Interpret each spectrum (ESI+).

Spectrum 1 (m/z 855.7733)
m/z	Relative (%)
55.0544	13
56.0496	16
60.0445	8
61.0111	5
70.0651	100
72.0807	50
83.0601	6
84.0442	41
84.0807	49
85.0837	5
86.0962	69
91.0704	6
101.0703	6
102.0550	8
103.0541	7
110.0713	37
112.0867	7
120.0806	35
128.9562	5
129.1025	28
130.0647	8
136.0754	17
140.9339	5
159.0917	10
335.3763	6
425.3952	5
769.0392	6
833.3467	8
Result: Low-mass fragments fit 159.0917 C10H11N2+, 136.0754 C8H10NO+, 130.0647 C9H8N+, 129.1025 C6H13N2O+, 120.0806 C8H10N+, 112.0867 C5H10N3+, 110.0713 C5H8N3+, 103.0541 C8H7+, 102.0550 C4H8NO2+, 101.0703 C4H9N2O+, 86.0962 C5H12N+, 84.0807 C5H10N+, 84.0442 C4H6NO+, 83.0601 C4H7N2+, 72.0807 C4H10N+, 70.0651 C4H8N+, 60.0445 C2H6NO+, 56.0496 C3H6N+, 55.0544 C4H7+. RT = 5.0 min

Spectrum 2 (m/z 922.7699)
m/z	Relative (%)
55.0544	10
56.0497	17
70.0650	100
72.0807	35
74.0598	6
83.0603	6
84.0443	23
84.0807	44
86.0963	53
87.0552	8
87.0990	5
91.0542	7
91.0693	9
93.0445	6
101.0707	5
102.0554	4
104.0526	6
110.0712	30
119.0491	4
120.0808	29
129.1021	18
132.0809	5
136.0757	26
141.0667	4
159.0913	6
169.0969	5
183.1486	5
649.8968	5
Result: Low-mass fragments fit 159.0913 C10H11N2+, 136.0757 C8H10NO+, 129.1021 C6H13N2O+, 120.0808 C8H10N+, 110.0712 C5H8N3+, 101.0707 C4H9N2O+, 93.0445 C5H5N2+, 91.0542 C7H7+, 87.0552 C3H7N2O+, 86.0963 C5H12N+, 84.0807 C5H10N+, 84.0443 C4H6NO+, 83.0603 C4H7N2+, 74.0598 C3H8NO+, 72.0807 C4H10N+, 70.0650 C4H8N+, 56.0497 C3H6N+, 55.0544 C4H7+. RT = 5.0 min

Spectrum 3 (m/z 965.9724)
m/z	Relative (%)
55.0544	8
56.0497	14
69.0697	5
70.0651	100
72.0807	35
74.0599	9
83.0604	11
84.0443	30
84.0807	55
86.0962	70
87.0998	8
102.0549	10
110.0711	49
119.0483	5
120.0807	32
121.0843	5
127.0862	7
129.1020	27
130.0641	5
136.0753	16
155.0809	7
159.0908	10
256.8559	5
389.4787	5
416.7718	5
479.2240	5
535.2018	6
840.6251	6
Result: Low-mass fragments fit 159.0908 C10H11N2+, 136.0753 C8H10NO+, 129.1020 C6H13N2O+, 127.0862 C6H11N2O+, 120.0807 C8H10N+, 110.0711 C5H8N3+, 102.0549 C4H8NO2+, 86.0962 C5H12N+, 84.0807 C5H10N+, 84.0443 C4H6NO+, 83.0604 C4H7N2+, 74.0599 C3H8NO+, 72.0807 C4H10N+, 70.0651 C4H8N+, 56.0497 C3H6N+, 55.0544 C4H7+. RT = 5.1 min

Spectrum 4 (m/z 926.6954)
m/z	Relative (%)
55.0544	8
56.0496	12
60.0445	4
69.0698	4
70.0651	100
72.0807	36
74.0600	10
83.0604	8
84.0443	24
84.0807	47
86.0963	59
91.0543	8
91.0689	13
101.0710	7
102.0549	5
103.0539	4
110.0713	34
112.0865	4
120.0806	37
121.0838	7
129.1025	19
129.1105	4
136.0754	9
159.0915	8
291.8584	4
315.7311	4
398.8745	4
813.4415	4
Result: Low-mass fragments fit 159.0915 C10H11N2+, 136.0754 C8H10NO+, 129.1025 C6H13N2O+, 120.0806 C8H10N+, 110.0713 C5H8N3+, 102.0549 C4H8NO2+, 101.0710 C4H9N2O+, 91.0543 C7H7+, 86.0963 C5H12N+, 84.0807 C5H10N+, 84.0443 C4H6NO+, 83.0604 C4H7N2+, 74.0600 C3H8NO+, 72.0807 C4H10N+, 70.0651 C4H8N+, 56.0496 C3H6N+, 55.0544 C4H7+. RT = 5.0 min

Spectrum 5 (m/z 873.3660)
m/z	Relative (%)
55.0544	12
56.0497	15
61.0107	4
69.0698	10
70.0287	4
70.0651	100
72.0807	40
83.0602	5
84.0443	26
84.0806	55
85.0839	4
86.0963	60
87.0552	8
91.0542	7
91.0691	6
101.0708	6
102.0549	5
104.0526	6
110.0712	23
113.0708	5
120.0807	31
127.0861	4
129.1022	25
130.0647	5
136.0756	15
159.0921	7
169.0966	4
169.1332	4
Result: Low-mass fragments fit 159.0921 C10H11N2+, 136.0756 C8H10NO+, 129.1022 C6H13N2O+, 120.0807 C8H10N+, 110.0712 C5H8N3+, 102.0549 C4H8NO2+, 101.0708 C4H9N2O+, 91.0542 C7H7+, 87.0552 C3H7N2O+, 86.0963 C5H12N+, 84.0806 C5H10N+, 84.0443 C4H6NO+, 83.0602 C4H7N2+, 72.0807 C4H10N+, 70.0651 C4H8N+, 69.0698 C5H9+, 56.0497 C3H6N+, 55.0544 C4H7+. RT = 5.0 min

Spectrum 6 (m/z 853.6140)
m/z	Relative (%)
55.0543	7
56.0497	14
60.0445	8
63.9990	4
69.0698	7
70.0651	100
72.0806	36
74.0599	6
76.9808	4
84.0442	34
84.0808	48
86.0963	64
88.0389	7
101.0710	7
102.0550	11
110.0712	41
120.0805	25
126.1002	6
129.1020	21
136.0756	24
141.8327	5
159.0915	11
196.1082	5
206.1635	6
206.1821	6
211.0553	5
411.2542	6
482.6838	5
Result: Low-mass fragments fit 159.0915 C10H11N2+, 136.0756 C8H10NO+, 129.1020 C6H13N2O+, 120.0805 C8H10N+, 110.0712 C5H8N3+, 102.0550 C4H8NO2+, 101.0710 C4H9N2O+, 88.0389 C3H6NO2+, 86.0963 C5H12N+, 84.0808 C5H10N+, 84.0442 C4H6NO+, 74.0599 C3H8NO+, 72.0806 C4H10N+, 70.0651 C4H8N+, 69.0698 C5H9+, 60.0445 C2H6NO+, 56.0497 C3H6N+, 55.0543 C4H7+. RT = 5.1 min

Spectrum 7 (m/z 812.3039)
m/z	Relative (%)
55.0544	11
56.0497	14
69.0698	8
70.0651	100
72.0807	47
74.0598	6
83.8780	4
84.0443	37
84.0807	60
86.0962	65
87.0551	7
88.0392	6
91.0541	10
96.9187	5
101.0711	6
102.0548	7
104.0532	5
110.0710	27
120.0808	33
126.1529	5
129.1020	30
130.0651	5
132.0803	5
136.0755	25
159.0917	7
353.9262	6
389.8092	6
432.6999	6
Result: Low-mass fragments fit 159.0917 C10H11N2+, 136.0755 C8H10NO+, 132.0803 C9H10N+, 130.0651 C9H8N+, 129.1020 C6H13N2O+, 120.0808 C8H10N+, 110.0710 C5H8N3+, 102.0548 C4H8NO2+, 101.0711 C4H9N2O+, 91.0541 C7H7+, 88.0392 C3H6NO2+, 87.0551 C3H7N2O+, 86.0962 C5H12N+, 84.0807 C5H10N+, 84.0443 C4H6NO+, 74.0598 C3H8NO+, 72.0807 C4H10N+, 70.0651 C4H8N+, 69.0698 C5H9+, 56.0497 C3H6N+, 55.0544 C4H7+. RT = 5.1 min

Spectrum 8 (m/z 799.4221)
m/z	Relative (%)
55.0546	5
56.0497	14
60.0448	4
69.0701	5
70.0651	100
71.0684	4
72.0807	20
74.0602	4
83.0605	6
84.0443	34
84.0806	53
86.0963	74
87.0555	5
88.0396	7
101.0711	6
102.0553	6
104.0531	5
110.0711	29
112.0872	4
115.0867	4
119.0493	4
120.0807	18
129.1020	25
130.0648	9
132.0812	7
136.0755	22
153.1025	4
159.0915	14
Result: Low-mass fragments fit 159.0915 C10H11N2+, 136.0755 C8H10NO+, 132.0812 C9H10N+, 130.0648 C9H8N+, 129.1020 C6H13N2O+, 120.0807 C8H10N+, 110.0711 C5H8N3+, 102.0553 C4H8NO2+, 101.0711 C4H9N2O+, 88.0396 C3H6NO2+, 86.0963 C5H12N+, 84.0806 C5H10N+, 84.0443 C4H6NO+, 83.0605 C4H7N2+, 72.0807 C4H10N+, 70.0651 C4H8N+, 69.0701 C5H9+, 56.0497 C3H6N+. RT = 5.1 min

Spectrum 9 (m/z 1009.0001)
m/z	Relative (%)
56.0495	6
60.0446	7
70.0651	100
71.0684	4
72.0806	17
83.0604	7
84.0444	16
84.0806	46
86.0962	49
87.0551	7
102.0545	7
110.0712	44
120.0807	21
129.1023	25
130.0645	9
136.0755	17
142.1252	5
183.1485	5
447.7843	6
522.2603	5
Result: Low-mass fragments fit 136.0755 C8H10NO+, 130.0645 C9H8N+, 129.1023 C6H13N2O+, 120.0807 C8H10N+, 110.0712 C5H8N3+, 102.0545 C4H8NO2+, 87.0551 C3H7N2O+, 86.0962 C5H12N+, 84.0806 C5H10N+, 84.0444 C4H6NO+, 83.0604 C4H7N2+, 72.0806 C4H10N+, 70.0651 C4H8N+, 60.0446 C2H6NO+, 56.0495 C3H6N+. RT = 5.0 min

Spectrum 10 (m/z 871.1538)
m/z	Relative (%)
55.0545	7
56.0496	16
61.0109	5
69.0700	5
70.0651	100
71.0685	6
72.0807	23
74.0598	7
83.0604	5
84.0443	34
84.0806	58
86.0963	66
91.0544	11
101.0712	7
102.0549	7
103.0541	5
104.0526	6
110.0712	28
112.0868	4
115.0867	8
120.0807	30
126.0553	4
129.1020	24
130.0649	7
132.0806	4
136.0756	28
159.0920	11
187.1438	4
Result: Low-mass fragments fit 159.0920 C10H11N2+, 136.0756 C8H10NO+, 130.0649 C9H8N+, 129.1020 C6H13N2O+, 120.0807 C8H10N+, 115.0867 C5H11N2O+, 110.0712 C5H8N3+, 102.0549 C4H8NO2+, 101.0712 C4H9N2O+, 91.0544 C7H7+, 86.0963 C5H12N+, 84.0806 C5H10N+, 84.0443 C4H6NO+, 74.0598 C3H8NO+, 72.0807 C4H10N+, 70.0651 C4H8N+, 56.0496 C3H6N+, 55.0545 C4H7+. RT = 5.1 min

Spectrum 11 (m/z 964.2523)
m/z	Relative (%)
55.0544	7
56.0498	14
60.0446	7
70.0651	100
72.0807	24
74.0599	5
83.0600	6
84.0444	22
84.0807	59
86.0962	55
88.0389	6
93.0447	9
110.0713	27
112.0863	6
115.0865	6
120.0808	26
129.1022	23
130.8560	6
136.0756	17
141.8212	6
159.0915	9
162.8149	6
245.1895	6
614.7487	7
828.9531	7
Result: Low-mass fragments fit 159.0915 C10H11N2+, 136.0756 C8H10NO+, 129.1022 C6H13N2O+, 120.0808 C8H10N+, 115.0865 C5H11N2O+, 112.0863 C5H10N3+, 110.0713 C5H8N3+, 93.0447 C5H5N2+, 88.0389 C3H6NO2+, 86.0962 C5H12N+, 84.0807 C5H10N+, 84.0444 C4H6NO+, 83.0600 C4H7N2+, 74.0599 C3H8NO+, 72.0807 C4H10N+, 70.0651 C4H8N+, 60.0446 C2H6NO+, 56.0498 C3H6N+, 55.0544 C4H7+. RT = 5.0 min

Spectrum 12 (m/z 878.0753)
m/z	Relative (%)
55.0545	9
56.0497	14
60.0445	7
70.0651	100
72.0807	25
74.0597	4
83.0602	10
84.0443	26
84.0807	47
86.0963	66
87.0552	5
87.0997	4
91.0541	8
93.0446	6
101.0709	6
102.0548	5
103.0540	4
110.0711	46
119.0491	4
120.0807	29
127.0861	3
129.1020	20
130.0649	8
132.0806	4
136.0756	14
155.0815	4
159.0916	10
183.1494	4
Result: Low-mass fragments fit 159.0916 C10H11N2+, 136.0756 C8H10NO+, 130.0649 C9H8N+, 129.1020 C6H13N2O+, 120.0807 C8H10N+, 110.0711 C5H8N3+, 101.0709 C4H9N2O+, 93.0446 C5H5N2+, 91.0541 C7H7+, 86.0963 C5H12N+, 84.0807 C5H10N+, 84.0443 C4H6NO+, 83.0602 C4H7N2+, 72.0807 C4H10N+, 70.0651 C4H8N+, 60.0445 C2H6NO+, 56.0497 C3H6N+, 55.0545 C4H7+. RT = 5.0 min

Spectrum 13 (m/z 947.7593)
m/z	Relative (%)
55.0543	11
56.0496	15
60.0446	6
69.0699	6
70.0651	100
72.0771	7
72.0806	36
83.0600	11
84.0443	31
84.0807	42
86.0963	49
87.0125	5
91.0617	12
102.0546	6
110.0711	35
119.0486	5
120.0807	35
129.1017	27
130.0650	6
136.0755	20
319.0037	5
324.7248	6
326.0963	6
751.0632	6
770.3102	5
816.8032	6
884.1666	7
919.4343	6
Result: Low-mass fragments fit 136.0755 C8H10NO+, 130.0650 C9H8N+, 120.0807 C8H10N+, 110.0711 C5H8N3+, 102.0546 C4H8NO2+, 86.0963 C5H12N+, 84.0807 C5H10N+, 84.0443 C4H6NO+, 83.0600 C4H7N2+, 72.0806 C4H10N+, 70.0651 C4H8N+, 69.0699 C5H9+, 60.0446 C2H6NO+, 56.0496 C3H6N+, 55.0543 C4H7+. RT = 5.0 min

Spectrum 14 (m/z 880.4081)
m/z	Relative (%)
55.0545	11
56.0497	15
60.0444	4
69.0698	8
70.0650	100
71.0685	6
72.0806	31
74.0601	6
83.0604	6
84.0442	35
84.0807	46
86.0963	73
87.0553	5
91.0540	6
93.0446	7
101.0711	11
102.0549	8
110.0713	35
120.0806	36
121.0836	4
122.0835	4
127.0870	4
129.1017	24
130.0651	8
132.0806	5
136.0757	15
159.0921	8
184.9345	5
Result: Low-mass fragments fit 159.0921 C10H11N2+, 136.0757 C8H10NO+, 130.0651 C9H8N+, 120.0806 C8H10N+, 110.0713 C5H8N3+, 102.0549 C4H8NO2+, 101.0711 C4H9N2O+, 93.0446 C5H5N2+, 91.0540 C7H7+, 87.0553 C3H7N2O+, 86.0963 C5H12N+, 84.0807 C5H10N+, 84.0442 C4H6NO+, 83.0604 C4H7N2+, 74.0601 C3H8NO+, 72.0806 C4H10N+, 70.0650 C4H8N+, 69.0698 C5H9+, 56.0497 C3H6N+, 55.0545 C4H7+. RT = 5.0 min

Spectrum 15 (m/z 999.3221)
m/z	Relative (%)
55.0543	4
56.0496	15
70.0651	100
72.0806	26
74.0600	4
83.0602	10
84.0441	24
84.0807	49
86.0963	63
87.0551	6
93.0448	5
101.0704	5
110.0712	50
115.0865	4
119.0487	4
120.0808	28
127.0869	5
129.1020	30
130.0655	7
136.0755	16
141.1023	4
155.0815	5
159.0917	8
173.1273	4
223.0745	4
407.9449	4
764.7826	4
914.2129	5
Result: Low-mass fragments fit 159.0917 C10H11N2+, 136.0755 C8H10NO+, 130.0655 C9H8N+, 129.1020 C6H13N2O+, 120.0808 C8H10N+, 110.0712 C5H8N3+, 101.0704 C4H9N2O+, 93.0448 C5H5N2+, 87.0551 C3H7N2O+, 86.0963 C5H12N+, 84.0807 C5H10N+, 84.0441 C4H6NO+, 83.0602 C4H7N2+, 72.0806 C4H10N+, 70.0651 C4H8N+, 56.0496 C3H6N+. RT = 5.0 min

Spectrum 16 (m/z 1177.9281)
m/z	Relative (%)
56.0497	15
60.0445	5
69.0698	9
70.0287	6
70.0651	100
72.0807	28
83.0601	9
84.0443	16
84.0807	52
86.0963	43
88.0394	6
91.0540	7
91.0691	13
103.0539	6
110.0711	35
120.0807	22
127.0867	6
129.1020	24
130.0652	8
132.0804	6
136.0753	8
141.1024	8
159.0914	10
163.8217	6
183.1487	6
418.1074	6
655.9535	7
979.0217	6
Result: Low-mass fragments fit 159.0914 C10H11N2+, 141.1024 C7H13N2O+, 136.0753 C8H10NO+, 132.0804 C9H10N+, 130.0652 C9H8N+, 129.1020 C6H13N2O+, 127.0867 C6H11N2O+, 120.0807 C8H10N+, 110.0711 C5H8N3+, 103.0539 C8H7+, 91.0540 C7H7+, 88.0394 C3H6NO2+, 86.0963 C5H12N+, 84.0807 C5H10N+, 84.0443 C4H6NO+, 83.0601 C4H7N2+, 72.0807 C4H10N+, 70.0651 C4H8N+, 70.0287 C3H4NO+, 69.0698 C5H9+, 60.0445 C2H6NO+, 56.0497 C3H6N+. RT = 5.0 min

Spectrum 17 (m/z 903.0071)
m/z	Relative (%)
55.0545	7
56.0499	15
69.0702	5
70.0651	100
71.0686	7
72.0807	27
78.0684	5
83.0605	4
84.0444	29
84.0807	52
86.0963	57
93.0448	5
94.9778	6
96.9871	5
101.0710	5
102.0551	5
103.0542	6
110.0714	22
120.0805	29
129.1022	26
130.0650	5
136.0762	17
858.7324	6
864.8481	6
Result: Low-mass fragments fit 136.0762 C8H10NO+, 130.0650 C9H8N+, 129.1022 C6H13N2O+, 120.0805 C8H10N+, 110.0714 C5H8N3+, 103.0542 C8H7+, 102.0551 C4H8NO2+, 101.0710 C4H9N2O+, 93.0448 C5H5N2+, 86.0963 C5H12N+, 84.0807 C5H10N+, 84.0444 C4H6NO+, 72.0807 C4H10N+, 70.0651 C4H8N+, 69.0702 C5H9+, 56.0499 C3H6N+, 55.0545 C4H7+. RT = 5.0 min

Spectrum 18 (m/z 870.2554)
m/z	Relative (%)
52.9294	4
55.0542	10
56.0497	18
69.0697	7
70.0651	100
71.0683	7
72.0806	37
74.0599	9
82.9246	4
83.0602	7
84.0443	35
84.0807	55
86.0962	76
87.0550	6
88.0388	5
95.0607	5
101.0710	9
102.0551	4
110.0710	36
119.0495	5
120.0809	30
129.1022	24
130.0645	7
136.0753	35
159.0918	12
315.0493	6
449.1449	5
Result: Low-mass fragments fit 159.0918 C10H11N2+, 136.0753 C8H10NO+, 130.0645 C9H8N+, 129.1022 C6H13N2O+, 120.0809 C8H10N+, 110.0710 C5H8N3+, 101.0710 C4H9N2O+, 95.0607 C5H7N2+, 88.0388 C3H6NO2+, 87.0550 C3H7N2O+, 86.0962 C5H12N+, 84.0807 C5H10N+, 84.0443 C4H6NO+, 83.0602 C4H7N2+, 74.0599 C3H8NO+, 72.0806 C4H10N+, 70.0651 C4H8N+, 69.0697 C5H9+, 56.0497 C3H6N+, 55.0542 C4H7+. RT = 5.1 min

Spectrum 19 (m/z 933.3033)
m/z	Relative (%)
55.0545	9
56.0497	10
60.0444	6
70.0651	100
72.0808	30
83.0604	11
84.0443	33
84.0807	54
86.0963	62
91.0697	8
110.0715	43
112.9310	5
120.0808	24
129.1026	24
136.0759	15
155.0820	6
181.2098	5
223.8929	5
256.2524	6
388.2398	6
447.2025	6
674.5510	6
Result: Low-mass fragments fit 136.0759 C8H10NO+, 129.1026 C6H13N2O+, 120.0808 C8H10N+, 86.0963 C5H12N+, 84.0807 C5H10N+, 84.0443 C4H6NO+, 83.0604 C4H7N2+, 72.0808 C4H10N+, 70.0651 C4H8N+, 60.0444 C2H6NO+, 56.0497 C3H6N+, 55.0545 C4H7+. RT = 5.0 min

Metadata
Species: Mus musculus
Instrument: Q Exactive
Material: feces
Extract: 70% methanol
Genotype: Baat knockout
Project: BAAT knockout mouse metabolome
Repository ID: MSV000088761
